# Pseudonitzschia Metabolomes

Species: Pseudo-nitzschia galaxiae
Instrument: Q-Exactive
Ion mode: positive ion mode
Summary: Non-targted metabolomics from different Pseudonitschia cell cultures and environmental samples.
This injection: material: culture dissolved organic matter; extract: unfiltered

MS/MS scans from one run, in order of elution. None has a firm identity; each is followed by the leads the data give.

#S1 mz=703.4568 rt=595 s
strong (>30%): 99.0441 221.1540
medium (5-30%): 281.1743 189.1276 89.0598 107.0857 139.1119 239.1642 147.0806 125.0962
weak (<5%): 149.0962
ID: Tentative formulas, best first: C44H63O7+ (score 0.78, explains 94%). Top candidate: [M+H]+ of C44H62O7. Assuming C44H63O7+: fragments: 281.1743 C16H25O4+, 239.1642 C14H23O3+, 221.1540 C14H21O2+, 189.1276 C13H17O+, 149.0962 C10H13O+, 147.0806 C10H11O+, 139.1119 C9H15O+, 125.0962 C8H13O+, 107.0857 C8H11+, 99.0441 C5H7O2+.

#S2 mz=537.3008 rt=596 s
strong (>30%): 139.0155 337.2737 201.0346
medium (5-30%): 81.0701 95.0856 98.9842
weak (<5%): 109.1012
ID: Small ions: 95.0856 C7H11+, 81.0701 C6H9+. Tentative formulas, best first: C26H50O7PS+ (score 0.09, explains 100%).

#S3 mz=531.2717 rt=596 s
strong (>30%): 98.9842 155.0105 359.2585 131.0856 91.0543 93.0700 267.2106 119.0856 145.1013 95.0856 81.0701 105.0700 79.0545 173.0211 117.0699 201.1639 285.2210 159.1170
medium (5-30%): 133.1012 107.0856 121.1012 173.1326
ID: Tentatively the lipid LPG 20:5 (C26H43O9P, [M+H]+).
Assigned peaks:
  79.0545 C6H7+
  81.0701 C6H9+
  91.0543 C7H7+
  93.0700 C7H9+
  95.0856 C7H11+
  98.9842 H4O4P+
  105.0700 C8H9+
  107.0856 C8H11+
  117.0699 C9H9+
  119.0856 C9H11+
  121.1012 C9H13+
  131.0856 C10H11+
  133.1012 C10H13+
  145.1013 C11H13+
  155.0105 C3H8O5P+
  159.1170 C12H15+
  173.0211 C3H10O6P+
  173.1326 C13H17+
  201.1639 C15H21+
  267.2106 C20H27+
  285.2210 C20H29O+
  359.2585 C23H35O3+

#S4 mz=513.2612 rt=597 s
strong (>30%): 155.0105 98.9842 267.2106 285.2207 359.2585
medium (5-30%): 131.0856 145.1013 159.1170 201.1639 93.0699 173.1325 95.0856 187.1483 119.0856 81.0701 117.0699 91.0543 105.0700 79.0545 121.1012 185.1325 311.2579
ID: Tentative composition C26H42O8P+.
Assigned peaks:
  79.0545 C6H7+
  81.0701 C6H9+
  91.0543 C7H7+
  93.0699 C7H9+
  95.0856 C7H11+
  98.9842 H4O4P+
  105.0700 C8H9+
  117.0699 C9H9+
  119.0856 C9H11+
  121.1012 C9H13+
  131.0856 C10H11+
  145.1013 C11H13+
  155.0105 C3H8O5P+
  159.1170 C12H15+
  173.1325 C13H17+
  185.1325 C14H17+
  187.1483 C14H19+
  201.1639 C15H21+
  267.2106 C20H27+
  285.2207 C20H29O+
  311.2579 C19H35O3+
  359.2585 C23H35O3+

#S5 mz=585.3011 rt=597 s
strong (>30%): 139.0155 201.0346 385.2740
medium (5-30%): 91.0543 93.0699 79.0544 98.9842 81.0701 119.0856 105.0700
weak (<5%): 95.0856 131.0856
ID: Small ions: 119.0856 C9H11+, 105.0700 C8H9+, 93.0699 C7H9+, 91.0543 C7H7+, 81.0701 C6H9+, 79.0544 C6H7+.

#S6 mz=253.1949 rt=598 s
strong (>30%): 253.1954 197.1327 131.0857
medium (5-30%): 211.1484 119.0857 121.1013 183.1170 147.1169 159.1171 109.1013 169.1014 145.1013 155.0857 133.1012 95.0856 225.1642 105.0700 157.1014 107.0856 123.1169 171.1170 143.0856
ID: Tentative composition C19H25+.
Assigned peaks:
  95.0856 C7H11+
  105.0700 C8H9+
  107.0856 C8H11+
  109.1013 C8H13+
  119.0857 C9H11+
  121.1013 C9H13+
  123.1169 C9H15+
  131.0857 C10H11+
  133.1012 C10H13+
  143.0856 C11H11+
  145.1013 C11H13+
  147.1169 C11H15+
  155.0857 C12H11+
  157.1014 C12H13+
  159.1171 C12H15+
  169.1014 C13H13+
  171.1170 C13H15+
  183.1170 C14H15+
  197.1327 C15H17+
  211.1484 C16H19+
  225.1642 C17H21+
  253.1954 C19H25+ precursor
Ranked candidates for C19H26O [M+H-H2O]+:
  CC(C=CC#CC=CC1=C(C)CCCC1(C)C)=CCO, p=0.06
  C=C1CCCC(C)=C1C=CC(C)=CC=CC(C)=CCO, p=0.06
  not listed, p=0.88

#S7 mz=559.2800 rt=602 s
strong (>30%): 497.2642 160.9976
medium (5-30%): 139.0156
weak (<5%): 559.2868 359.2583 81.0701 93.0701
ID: Tentative formulas, best first: C29H45NaO7P+ (score 0.12, explains 97%).

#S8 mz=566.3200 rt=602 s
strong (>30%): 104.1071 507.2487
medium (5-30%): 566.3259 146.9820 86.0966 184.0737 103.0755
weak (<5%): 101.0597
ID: Tentatively the lipid LPC 20:4 (C28H50NO7P, [M+Na]+).
Assigned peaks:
  86.0966 C5H12N+
  101.0597 C5H9O2+
  103.0755 C5H11O2+
  104.1071 C5H14NO+
  146.9820 C2H5NaO4P+
  507.2487 C25H41NaO7P+
  566.3259 C28H50NNaO7P+ precursor

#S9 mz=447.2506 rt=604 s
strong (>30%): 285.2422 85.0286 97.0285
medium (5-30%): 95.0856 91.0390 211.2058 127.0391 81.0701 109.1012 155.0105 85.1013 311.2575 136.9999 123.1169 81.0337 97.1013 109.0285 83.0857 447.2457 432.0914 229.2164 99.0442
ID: Tentative composition C22H40O7P+.
Assigned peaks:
  81.0337 C5H5O+
  81.0701 C6H9+
  83.0857 C6H11+
  85.0286 C4H5O2+
  85.1013 C6H13+
  91.0390 C3H7O3+
  95.0856 C7H11+
  97.0285 C5H5O2+
  97.1013 C7H13+
  99.0442 C5H7O2+
  109.0285 C6H5O2+
  109.1012 C8H13+
  123.1169 C9H15+
  127.0391 C6H7O3+
  136.9999 C3H6O4P+
  155.0105 C3H8O5P+
  211.2058 C14H27O+
  229.2164 C14H29O2+
  285.2422 C17H33O3+
  311.2575 C19H35O3+
  447.2457 C22H40O7P+ precursor

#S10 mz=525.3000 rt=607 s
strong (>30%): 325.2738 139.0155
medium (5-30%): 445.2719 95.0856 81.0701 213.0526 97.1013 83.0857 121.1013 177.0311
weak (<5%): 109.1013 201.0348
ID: Small ions: 121.1013 C9H13+, 97.1013 C7H13+, 95.0856 C7H11+, 83.0857 C6H11+, 81.0701 C6H9+.

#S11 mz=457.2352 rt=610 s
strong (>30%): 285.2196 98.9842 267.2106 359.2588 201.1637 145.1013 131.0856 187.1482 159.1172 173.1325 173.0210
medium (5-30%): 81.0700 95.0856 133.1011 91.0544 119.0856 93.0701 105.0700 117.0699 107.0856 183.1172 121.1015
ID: Tentative composition C23H38O7P+.
Assigned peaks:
  81.0700 C6H9+
  91.0544 C7H7+
  93.0701 C7H9+
  95.0856 C7H11+
  98.9842 H4O4P+
  105.0700 C8H9+
  107.0856 C8H11+
  117.0699 C9H9+
  119.0856 C9H11+
  121.1015 C9H13+
  131.0856 C10H11+
  133.1011 C10H13+
  145.1013 C11H13+
  159.1172 C12H15+
  173.0210 C3H10O6P+
  173.1325 C13H17+
  183.1172 C14H15+
  187.1482 C14H19+
  201.1637 C15H21+
  267.2106 C20H27+
  359.2588 C23H35O3+

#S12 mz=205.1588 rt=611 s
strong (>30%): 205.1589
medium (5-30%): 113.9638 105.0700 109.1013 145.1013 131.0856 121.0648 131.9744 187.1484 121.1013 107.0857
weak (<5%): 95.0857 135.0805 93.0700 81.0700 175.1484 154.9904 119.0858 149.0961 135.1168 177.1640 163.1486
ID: The ion is C14H21O+.
Assigned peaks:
  81.0700 C6H9+
  93.0700 C7H9+
  95.0857 C7H11+
  105.0700 C8H9+
  107.0857 C8H11+
  109.1013 C8H13+
  119.0858 C9H11+
  121.0648 C8H9O+
  121.1013 C9H13+
  131.0856 C10H11+
  135.0805 C9H11O+
  135.1168 C10H15+
  145.1013 C11H13+
  149.0961 C10H13O+
  163.1486 C12H19+
  175.1484 C13H19+
  177.1640 C13H21+
  187.1484 C14H19+
  205.1589 C14H21O+ precursor

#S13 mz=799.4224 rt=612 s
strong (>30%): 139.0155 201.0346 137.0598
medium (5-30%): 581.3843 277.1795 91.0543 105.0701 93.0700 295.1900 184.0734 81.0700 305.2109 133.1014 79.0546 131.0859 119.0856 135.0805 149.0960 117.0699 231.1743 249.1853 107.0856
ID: Small ions: 149.0960 C10H13O+, 137.0598 C8H9O2+, 135.0805 C9H11O+, 133.1014 C10H13+, 131.0859 C10H11+, 119.0856 C9H11+, 117.0699 C9H9+, 107.0856 C8H11+, 105.0701 C8H9+, 93.0700 C7H9+, 91.0543 C7H7+, 81.0700 C6H9+, 79.0546 C6H7+.

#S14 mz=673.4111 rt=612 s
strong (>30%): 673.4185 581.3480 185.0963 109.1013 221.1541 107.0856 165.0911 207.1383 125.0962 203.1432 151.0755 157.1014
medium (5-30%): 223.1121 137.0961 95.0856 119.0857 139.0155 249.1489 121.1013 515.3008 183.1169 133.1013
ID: Small ions: 165.0911 C10H13O2+, 157.1014 C12H13+, 151.0755 C9H11O2+, 137.0961 C9H13O+, 133.1013 C10H13+, 125.0962 C8H13O+, 121.1013 C9H13+, 119.0857 C9H11+, 109.1013 C8H13+, 107.0856 C8H11+, 95.0856 C7H11+. Tentative formulas, best first: C42H57O7+ (score 0.37, explains 96%).

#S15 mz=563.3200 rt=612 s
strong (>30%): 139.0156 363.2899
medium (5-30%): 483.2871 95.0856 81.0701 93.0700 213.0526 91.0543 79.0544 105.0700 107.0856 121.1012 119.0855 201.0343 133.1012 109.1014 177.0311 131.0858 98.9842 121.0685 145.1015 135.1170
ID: Small ions: 145.1015 C11H13+, 135.1170 C10H15+, 133.1012 C10H13+, 131.0858 C10H11+, 121.1012 C9H13+, 119.0855 C9H11+, 109.1014 C8H13+, 107.0856 C8H11+, 105.0700 C8H9+, 95.0856 C7H11+, 93.0700 C7H9+, 91.0543 C7H7+, 81.0701 C6H9+, 79.0544 C6H7+. Tentative formulas, best first: C29H48NaO9+ (score 0.08, explains 87%).

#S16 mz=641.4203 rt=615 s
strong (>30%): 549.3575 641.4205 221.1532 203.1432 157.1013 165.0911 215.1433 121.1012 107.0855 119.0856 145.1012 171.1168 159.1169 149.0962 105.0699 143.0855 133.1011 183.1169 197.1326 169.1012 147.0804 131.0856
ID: The ion is C42H57O5+. Likely class: Prenol lipids.
Assigned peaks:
  105.0699 C8H9+
  107.0855 C8H11+
  119.0856 C9H11+
  121.1012 C9H13+
  131.0856 C10H11+
  133.1011 C10H13+
  143.0855 C11H11+
  145.1012 C11H13+
  147.0804 C10H11O+
  149.0962 C10H13O+
  157.1013 C12H13+
  159.1169 C12H15+
  165.0911 C10H13O2+
  169.1012 C13H13+
  171.1168 C13H15+
  183.1169 C14H15+
  197.1326 C15H17+
  203.1432 C14H19O+
  215.1433 C15H19O+
  221.1532 C14H21O2+
  549.3575 C35H49O5+
  641.4205 C42H57O5+ precursor
Ranked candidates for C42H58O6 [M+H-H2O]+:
  Fucoxanthin, CC(=O)OC1CC(C)(C)C(=C=CC(C)=CC=CC(C)=CC=CC=C(C)C=CC=C(C)C(=O)CC23OC2(C)CC(O)CC3(C)C)C(C)(O)C1, p=0.23
  not listed, p=0.77

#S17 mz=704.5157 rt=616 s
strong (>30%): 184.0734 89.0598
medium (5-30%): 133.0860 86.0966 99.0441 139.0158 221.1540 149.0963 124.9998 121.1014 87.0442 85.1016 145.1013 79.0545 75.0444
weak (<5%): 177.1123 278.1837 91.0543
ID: Small ions: 149.0963 C10H13O+, 145.1013 C11H13+, 133.0860 C6H13O3+, 121.1014 C9H13+, 99.0441 C5H7O2+, 89.0598 C4H9O2+, 87.0442 C4H7O2+, 86.0966 C5H12N+, 85.1016 C6H13+, 79.0545 C6H7+, 75.0444 C3H7O2+.

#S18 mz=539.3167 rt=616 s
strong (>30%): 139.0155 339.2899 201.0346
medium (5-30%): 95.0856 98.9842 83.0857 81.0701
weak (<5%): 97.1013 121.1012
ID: Tentative composition C26H52O7PS+.
Assigned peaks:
  81.0701 C6H9+
  83.0857 C6H11+
  95.0856 C7H11+
  97.1013 C7H13+
  98.9842 H4O4P+
  121.1012 C9H13+
  139.0155 C3H8O4P+
  339.2899 C21H39O3+

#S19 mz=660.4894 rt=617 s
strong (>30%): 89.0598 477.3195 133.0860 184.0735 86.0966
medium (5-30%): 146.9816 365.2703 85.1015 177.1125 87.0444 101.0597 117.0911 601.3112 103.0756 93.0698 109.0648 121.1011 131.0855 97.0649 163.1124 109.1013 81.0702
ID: Small ions: 163.1124 C11H15O+, 133.0860 C6H13O3+, 131.0855 C10H11+, 121.1011 C9H13+, 117.0911 C6H13O2+, 109.1013 C8H13+, 109.0648 C7H9O+, 103.0756 C5H11O2+, 101.0597 C5H9O2+, 97.0649 C6H9O+, 93.0698 C7H9+, 89.0598 C4H9O2+, 87.0444 C4H7O2+, 86.0966 C5H12N+, 85.1015 C6H13+, 81.0702 C6H9+.

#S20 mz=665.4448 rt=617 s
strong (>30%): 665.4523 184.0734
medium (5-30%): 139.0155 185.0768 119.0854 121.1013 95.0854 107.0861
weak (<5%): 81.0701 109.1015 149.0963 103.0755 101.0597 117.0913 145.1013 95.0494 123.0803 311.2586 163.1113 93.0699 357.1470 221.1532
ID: Small ions: 149.0963 C10H13O+, 145.1013 C11H13+, 123.0803 C8H11O+, 121.1013 C9H13+, 119.0854 C9H11+, 117.0913 C6H13O2+, 109.1015 C8H13+, 103.0755 C5H11O2+, 101.0597 C5H9O2+, 95.0854 C7H11+, 95.0494 C6H7O+, 93.0699 C7H9+, 81.0701 C6H9+.

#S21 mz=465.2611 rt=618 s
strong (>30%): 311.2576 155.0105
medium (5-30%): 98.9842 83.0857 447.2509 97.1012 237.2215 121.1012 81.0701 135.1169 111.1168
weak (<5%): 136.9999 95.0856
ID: Tentative composition C22H42O8P+. Likely class: Glycerophospholipids.
Assigned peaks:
  81.0701 C6H9+
  83.0857 C6H11+
  95.0856 C7H11+
  97.1012 C7H13+
  98.9842 H4O4P+
  111.1168 C8H15+
  121.1012 C9H13+
  135.1169 C10H15+
  136.9999 C3H6O4P+
  155.0105 C3H8O5P+
  237.2215 C16H29O+
  311.2576 C19H35O3+
  447.2509 C22H40O7P+

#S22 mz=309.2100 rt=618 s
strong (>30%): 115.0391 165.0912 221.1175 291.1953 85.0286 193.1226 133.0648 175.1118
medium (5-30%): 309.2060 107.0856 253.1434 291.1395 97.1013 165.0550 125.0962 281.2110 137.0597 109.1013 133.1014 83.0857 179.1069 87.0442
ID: Small ions: 133.1014 C10H13+, 109.1013 C8H13+, 107.0856 C8H11+, 97.1013 C7H13+, 87.0442 C4H7O2+, 85.0286 C4H5O2+, 83.0857 C6H11+.
